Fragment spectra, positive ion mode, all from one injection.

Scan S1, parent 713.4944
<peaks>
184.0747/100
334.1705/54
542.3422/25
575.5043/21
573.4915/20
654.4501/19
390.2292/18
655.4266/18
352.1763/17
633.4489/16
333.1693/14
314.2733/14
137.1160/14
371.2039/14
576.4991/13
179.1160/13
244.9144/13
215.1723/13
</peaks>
No formula scored well. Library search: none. Observed at 566 s.

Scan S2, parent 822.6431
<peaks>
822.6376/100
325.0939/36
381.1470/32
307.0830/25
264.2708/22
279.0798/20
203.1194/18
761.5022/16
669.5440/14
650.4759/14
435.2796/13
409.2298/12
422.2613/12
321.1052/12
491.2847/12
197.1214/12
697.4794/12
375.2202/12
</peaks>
Ion formula probably C46H89NNaO9+. Another ion of the same compound would help confirm this. Observed at 719 s.

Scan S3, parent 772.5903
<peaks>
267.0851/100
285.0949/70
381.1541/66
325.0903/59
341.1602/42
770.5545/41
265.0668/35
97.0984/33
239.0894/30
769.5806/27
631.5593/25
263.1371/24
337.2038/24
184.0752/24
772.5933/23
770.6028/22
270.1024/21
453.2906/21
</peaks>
Ion formula probably C43H83NO8P+. This scan alone may not settle the call. Observed at 721 s.

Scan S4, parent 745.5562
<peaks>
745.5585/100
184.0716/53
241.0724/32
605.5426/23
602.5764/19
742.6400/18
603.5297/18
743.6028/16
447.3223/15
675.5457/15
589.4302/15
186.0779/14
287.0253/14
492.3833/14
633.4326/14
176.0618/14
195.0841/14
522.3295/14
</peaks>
No formula scored well. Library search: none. Observed at 764 s.

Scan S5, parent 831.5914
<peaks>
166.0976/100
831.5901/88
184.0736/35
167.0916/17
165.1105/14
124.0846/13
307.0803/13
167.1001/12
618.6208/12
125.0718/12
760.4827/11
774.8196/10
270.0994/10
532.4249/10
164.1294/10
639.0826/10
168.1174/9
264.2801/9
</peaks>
Small ions: 125.0718 C6H9N2O+. No formula scored well. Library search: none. Observed at 773 s.

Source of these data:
Organism listed for the study: Homo sapiens
Acquired on: maXis
Study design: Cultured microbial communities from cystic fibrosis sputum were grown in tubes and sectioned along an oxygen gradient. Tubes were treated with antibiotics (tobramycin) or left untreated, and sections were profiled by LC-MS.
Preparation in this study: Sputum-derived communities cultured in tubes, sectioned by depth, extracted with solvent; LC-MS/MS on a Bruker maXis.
Sample metadata: material: sputum culture section
Title: 3D WinCF Tubes
Tags: cystic fibrosis
Accession: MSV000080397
